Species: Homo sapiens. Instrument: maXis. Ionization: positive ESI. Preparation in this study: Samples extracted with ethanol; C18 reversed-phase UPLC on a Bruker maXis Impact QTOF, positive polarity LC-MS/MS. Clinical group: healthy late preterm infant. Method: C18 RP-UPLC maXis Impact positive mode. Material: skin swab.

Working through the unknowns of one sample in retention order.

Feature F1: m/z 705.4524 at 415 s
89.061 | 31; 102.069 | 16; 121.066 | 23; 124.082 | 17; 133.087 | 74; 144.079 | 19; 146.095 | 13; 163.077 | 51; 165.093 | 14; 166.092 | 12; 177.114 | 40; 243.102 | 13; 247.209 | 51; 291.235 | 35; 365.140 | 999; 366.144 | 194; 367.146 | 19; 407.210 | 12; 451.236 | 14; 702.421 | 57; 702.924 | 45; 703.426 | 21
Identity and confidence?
Formula candidates: C47H61O5+ (86% of fragment height).

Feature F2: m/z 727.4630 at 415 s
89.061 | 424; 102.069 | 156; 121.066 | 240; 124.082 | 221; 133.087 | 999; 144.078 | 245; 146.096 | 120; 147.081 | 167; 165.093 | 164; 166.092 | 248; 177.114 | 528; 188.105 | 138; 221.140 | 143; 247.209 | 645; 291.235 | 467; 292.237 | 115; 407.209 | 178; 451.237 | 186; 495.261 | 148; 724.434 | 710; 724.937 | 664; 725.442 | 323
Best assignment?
Low-mass fragments fit 89.061 C4H9O2+. Commonly read as 89.061 (polyethylene glycol unit), though other structures fit.

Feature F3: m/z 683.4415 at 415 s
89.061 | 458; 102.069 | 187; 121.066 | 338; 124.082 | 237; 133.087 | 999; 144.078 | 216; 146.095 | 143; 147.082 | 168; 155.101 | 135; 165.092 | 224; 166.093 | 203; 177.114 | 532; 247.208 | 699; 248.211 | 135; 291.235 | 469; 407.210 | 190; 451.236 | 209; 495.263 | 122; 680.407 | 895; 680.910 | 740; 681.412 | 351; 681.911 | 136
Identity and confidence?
[M+Na]+ of C35H64O11; best candidate, uncertain: CCCCCCCCCc1ccc(OCCOCCOCCOCCOCCOCCOCCOCCOCCOCCO)cc1. A better scan would help confirm this. Confidence 0.50.
Structure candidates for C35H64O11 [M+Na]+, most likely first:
  CCCCCCCCCc1ccc(OCCOCCOCCOCCOCCOCCOCCOCCOCCOCCO)cc1: 0.50
  none of these: 0.50

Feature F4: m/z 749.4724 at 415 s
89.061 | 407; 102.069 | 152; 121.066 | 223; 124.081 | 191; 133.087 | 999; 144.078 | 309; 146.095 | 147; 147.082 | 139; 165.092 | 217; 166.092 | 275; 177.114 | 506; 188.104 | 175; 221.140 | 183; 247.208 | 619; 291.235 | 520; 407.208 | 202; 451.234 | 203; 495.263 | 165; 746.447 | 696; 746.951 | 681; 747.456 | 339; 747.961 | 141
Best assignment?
Low-mass fragments fit 89.061 C4H9O2+. Commonly read as 89.061 (polyethylene glycol unit), though other structures fit.

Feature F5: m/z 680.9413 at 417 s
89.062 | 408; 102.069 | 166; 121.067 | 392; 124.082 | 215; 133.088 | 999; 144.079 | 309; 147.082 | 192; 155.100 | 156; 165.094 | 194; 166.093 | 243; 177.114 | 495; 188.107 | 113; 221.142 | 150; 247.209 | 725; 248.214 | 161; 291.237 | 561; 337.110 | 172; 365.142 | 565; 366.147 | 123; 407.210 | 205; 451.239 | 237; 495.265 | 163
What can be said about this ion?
Low-mass fragments fit 89.062 C4H9O2+. Commonly read as 89.062 (polyethylene glycol unit), though other structures fit.

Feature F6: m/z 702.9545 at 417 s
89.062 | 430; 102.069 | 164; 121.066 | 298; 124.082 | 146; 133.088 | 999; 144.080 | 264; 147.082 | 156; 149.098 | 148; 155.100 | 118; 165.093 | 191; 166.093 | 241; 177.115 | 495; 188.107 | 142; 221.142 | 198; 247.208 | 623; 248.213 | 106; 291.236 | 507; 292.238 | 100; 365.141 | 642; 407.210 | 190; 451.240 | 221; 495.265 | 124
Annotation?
Low-mass fragments fit 89.062 C4H9O2+. Commonly read as 89.062 (polyethylene glycol unit), though other structures fit.

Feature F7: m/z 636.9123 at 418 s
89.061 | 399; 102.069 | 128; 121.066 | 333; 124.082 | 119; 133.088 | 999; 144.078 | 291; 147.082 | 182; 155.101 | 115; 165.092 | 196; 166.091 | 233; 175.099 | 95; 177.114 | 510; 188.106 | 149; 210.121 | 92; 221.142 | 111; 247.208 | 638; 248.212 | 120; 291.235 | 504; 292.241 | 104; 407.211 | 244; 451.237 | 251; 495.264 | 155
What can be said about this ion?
Low-mass fragments fit 89.061 C4H9O2+. Commonly read as 89.061 (polyethylene glycol unit), though other structures fit.

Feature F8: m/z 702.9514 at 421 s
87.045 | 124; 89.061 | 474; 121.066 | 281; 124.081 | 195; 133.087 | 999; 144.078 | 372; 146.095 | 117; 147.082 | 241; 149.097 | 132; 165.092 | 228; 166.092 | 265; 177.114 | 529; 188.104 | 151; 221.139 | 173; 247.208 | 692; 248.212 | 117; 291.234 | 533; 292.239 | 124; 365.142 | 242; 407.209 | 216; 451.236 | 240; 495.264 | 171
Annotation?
Low-mass fragments fit 89.061 C4H9O2+, 87.045 C4H7O2+. Commonly read as 89.061 (polyethylene glycol unit), though other structures fit.

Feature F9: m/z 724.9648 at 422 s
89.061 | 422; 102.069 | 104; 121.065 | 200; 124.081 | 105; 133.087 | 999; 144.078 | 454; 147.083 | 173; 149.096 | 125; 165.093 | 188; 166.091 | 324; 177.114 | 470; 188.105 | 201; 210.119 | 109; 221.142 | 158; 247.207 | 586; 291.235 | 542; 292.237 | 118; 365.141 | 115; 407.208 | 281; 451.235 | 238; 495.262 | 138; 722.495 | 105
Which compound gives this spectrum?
Low-mass fragments fit 89.061 C4H9O2+. Commonly read as 89.061 (polyethylene glycol unit), though other structures fit.

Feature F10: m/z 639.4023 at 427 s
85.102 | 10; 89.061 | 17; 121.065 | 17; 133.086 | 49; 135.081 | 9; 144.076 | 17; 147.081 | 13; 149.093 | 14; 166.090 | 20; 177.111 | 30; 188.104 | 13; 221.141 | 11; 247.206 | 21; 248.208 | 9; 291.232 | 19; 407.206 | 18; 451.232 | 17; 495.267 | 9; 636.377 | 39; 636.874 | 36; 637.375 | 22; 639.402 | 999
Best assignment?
[M+Na]+ of C33H60O10; best candidate, uncertain: Nonoxynol-9, CCCCCCCCCc1ccc(OCCOCCOCCOCCOCCOCCOCCOCCOCCO)cc1. A better scan would help confirm this. Confidence 0.53.
Structure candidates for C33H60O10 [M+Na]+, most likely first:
  Nonoxynol-9, CCCCCCCCCc1ccc(OCCOCCOCCOCCOCCOCCOCCOCCOCCO)cc1: 0.53
  CCC(C)CC(C)(CC)c1ccc(OCCOCCOCCOCCOCCOCCOCCOCCOCCO)cc1: 0.04
  none of these: 0.43

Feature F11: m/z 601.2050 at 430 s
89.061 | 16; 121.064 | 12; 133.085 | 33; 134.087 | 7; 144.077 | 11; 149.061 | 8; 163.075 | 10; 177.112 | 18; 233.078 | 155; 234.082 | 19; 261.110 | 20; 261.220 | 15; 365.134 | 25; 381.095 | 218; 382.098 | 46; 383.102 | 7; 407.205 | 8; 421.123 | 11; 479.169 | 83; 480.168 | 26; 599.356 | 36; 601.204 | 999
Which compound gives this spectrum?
Tentative composition C25H38NaO15+. The call may need more than this one scan.

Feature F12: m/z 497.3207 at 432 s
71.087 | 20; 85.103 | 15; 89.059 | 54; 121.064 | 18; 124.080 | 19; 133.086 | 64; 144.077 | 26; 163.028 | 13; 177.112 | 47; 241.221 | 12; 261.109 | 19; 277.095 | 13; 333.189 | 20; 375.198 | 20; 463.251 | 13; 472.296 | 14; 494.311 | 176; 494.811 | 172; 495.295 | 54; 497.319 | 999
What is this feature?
Low-mass fragments fit 89.059 C4H9O2+, 71.087 C5H11+. Commonly read as 89.059 (polyethylene glycol unit), though other structures fit.

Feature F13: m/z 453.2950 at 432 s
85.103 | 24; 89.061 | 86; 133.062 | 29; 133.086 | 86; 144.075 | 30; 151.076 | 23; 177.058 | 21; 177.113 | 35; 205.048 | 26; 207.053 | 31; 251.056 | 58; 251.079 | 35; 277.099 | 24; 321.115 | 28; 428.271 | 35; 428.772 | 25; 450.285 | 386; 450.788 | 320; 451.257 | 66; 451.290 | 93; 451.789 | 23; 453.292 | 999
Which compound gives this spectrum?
Low-mass fragments fit 89.061 C4H9O2+, 85.103 C6H13+. Commonly read as 89.061 (polyethylene glycol unit), though other structures fit.

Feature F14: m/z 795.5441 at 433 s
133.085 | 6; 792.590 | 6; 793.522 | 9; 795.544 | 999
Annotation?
Composition C39H80NaO14+; not identified further. This ion alone may not settle the call.

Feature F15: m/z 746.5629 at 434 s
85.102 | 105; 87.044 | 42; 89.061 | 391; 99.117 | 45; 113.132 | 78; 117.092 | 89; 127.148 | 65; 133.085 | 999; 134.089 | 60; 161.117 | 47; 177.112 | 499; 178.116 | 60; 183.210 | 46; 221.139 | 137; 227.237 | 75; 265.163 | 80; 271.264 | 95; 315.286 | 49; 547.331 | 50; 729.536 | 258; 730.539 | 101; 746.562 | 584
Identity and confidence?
Tentative composition C37H80NO13+. A better scan would help confirm this. Confidence 0.56.
Structure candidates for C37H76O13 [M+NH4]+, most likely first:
  CCCCCCCCCCCCCOCCOCCOCCOCCOCCOCCOCCOCCOCCOCCOCCOCCO: 0.24
  none of these: 0.76

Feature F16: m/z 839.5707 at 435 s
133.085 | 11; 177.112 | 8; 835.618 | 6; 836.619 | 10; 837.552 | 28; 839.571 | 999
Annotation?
Tentative composition C41H84NaO15+. A better scan would help confirm this.

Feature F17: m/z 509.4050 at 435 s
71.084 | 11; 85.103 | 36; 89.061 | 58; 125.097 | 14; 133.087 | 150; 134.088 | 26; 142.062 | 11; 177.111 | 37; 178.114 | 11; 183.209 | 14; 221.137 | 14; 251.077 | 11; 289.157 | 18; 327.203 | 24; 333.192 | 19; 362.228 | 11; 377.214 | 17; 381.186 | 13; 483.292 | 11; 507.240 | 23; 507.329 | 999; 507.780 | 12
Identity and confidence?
Composition C27H57O8+; not identified further. A better scan would help confirm this. Much of the strong signal is not assigned to this ion.

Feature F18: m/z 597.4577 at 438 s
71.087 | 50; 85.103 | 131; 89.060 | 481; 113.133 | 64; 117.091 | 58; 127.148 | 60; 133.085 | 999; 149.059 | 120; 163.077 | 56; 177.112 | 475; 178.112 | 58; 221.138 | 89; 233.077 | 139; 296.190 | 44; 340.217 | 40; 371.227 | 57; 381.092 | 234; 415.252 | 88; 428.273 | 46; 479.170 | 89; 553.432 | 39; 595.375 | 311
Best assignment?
Likely formula C31H64O10 ([M+H]+, ion C31H65O10+). A better scan would help confirm this. Confidence 0.92.
Structure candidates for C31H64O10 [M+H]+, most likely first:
  CCCCCCCCCCCCCOCCOCCOCCOCCOCCOCCOCCOCCOCCO: 0.23
  CC(C)CCCCCCCCCCOCCOCCOCCOCCOCCOCCOCCOCCOCCO: 0.04
  CCCCCCCCCCC(C)COCCOCCOCCOCCOCCOCCOCCOCCOCCO: 0.03
  none of these: 0.70

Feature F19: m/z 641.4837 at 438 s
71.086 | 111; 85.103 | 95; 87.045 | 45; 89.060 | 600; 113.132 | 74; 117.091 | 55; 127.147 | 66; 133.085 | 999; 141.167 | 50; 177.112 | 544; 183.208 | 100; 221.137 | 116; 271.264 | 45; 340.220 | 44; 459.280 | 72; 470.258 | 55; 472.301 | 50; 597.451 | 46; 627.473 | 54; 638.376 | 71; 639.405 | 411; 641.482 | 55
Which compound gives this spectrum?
Likely formula C33H68O11 ([M+H]+, ion C33H69O11+). A better scan would help confirm this. Confidence 0.86.
Structure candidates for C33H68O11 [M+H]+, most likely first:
  C13-Alcohol-10-ethoxylate, CCCCCCCCCCCCCOCCOCCOCCOCCOCCOCCOCCOCCOCCOCCO: 0.27
  none of these: 0.73

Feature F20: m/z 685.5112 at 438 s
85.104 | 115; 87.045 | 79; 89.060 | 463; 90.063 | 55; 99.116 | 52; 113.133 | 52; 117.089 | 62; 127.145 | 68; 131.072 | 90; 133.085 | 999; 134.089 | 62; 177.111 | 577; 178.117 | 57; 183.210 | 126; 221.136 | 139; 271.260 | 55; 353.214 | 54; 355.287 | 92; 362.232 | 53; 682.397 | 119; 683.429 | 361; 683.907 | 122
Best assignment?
Likely formula C35H72O12 ([M+H]+, ion C35H73O12+). Confidence 0.88.
Structure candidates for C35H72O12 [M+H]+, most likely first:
  CCCCCCCCCCCCCOCCOCCOCCOCCOCCOCCOCCOCCOCCOCCOCCO: 0.42
  CC(C)CCCCCCCCCCOCCOCCOCCOCCOCCOCCOCCOCCOCCOCCOCCO: 0.05
  none of these: 0.53

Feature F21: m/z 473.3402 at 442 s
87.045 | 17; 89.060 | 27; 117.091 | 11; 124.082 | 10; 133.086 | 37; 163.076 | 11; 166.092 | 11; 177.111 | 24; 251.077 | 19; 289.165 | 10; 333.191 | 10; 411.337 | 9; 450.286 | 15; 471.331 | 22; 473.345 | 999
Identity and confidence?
Likely formula C24H50O7 ([M+Na]+, ion C24H50NaO7+). A better scan would help confirm this. Confidence 0.74.
Structure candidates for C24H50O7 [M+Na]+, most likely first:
  Hexaethylene glycol monododecyl ether, CCCCCCCCCCCCOCCOCCOCCOCCOCCOCCO: 0.33
  none of these: 0.67

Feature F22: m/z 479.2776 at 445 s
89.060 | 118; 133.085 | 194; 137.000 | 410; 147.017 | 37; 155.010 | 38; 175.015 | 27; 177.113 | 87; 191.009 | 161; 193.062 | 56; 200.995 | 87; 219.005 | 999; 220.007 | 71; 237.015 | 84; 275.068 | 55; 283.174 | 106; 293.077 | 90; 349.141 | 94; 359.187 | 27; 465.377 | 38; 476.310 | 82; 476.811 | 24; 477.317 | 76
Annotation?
Formula candidates: C23H44O8P+ (82% of fragment height). Low-mass fragments fit 89.060 C4H9O2+.
